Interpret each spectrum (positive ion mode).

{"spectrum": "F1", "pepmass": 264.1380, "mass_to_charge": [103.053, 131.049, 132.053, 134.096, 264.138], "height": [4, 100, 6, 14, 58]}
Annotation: C18H18NO+; most likely C18H17NO as [M+H]+. No structure assigned. Retention time: 374 s.
Peak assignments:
  264.138 precursor
  134.096 C9H12N+
  131.049 C9H7O+
  103.053 C8H7+
Candidates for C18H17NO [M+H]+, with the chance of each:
  N-methyl-3-phenyl-N-[(Z)-2-phenylethenyl]prop-2-enamide, CN(C=Cc1ccccc1)C(=O)C=Cc1ccccc1, p=0.49
  other, p=0.51

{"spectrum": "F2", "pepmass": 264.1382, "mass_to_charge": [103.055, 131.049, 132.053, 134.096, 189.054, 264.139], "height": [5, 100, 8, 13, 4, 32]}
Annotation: C18H18NO+; most likely C18H17NO as [M+H]+. No structure assigned. Retention time: 376 s.
Peak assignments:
  264.139 precursor
  134.096 C9H12N+
  131.049 C9H7O+
  103.055 C8H7+
Candidates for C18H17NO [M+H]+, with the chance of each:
  N-methyl-3-phenyl-N-[(Z)-2-phenylethenyl]prop-2-enamide, CN(C=Cc1ccccc1)C(=O)C=Cc1ccccc1, p=0.49
  other, p=0.51

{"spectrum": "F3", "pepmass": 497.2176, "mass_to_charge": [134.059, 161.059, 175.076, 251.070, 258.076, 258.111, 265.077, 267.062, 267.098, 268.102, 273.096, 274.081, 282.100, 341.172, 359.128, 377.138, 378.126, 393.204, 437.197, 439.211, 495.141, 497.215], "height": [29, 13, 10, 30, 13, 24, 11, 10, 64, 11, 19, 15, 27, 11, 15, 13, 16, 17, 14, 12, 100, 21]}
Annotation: Ion formula probably C28H33O8+. A better scan would help confirm this. Retention time: 378 s.
Peak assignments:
  497.215 precursor
  439.211 C26H31O6+ loss of C2H2O2
  437.197 C26H29O6+ loss of C2H4O2
  393.204 C25H29O4+
  377.138 C23H21O5+
  341.172 C21H25O4+
  273.096 C12H17O7+
  267.098 C17H15O3+
  267.062 C16H11O4+
  251.070 C16H11O3+
  175.076 C11H11O2+
  161.059 C10H9O2+

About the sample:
Source: Citrus sinensis
MS platform: maXis 4G
Preparation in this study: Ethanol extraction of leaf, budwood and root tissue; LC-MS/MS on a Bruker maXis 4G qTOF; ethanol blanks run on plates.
Disease rating: 2.5
Genotype: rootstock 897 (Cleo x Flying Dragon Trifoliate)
Strain: Ruby Red scion
Setting: orchard grove
Material: Roots
Extract: ethanol
Study: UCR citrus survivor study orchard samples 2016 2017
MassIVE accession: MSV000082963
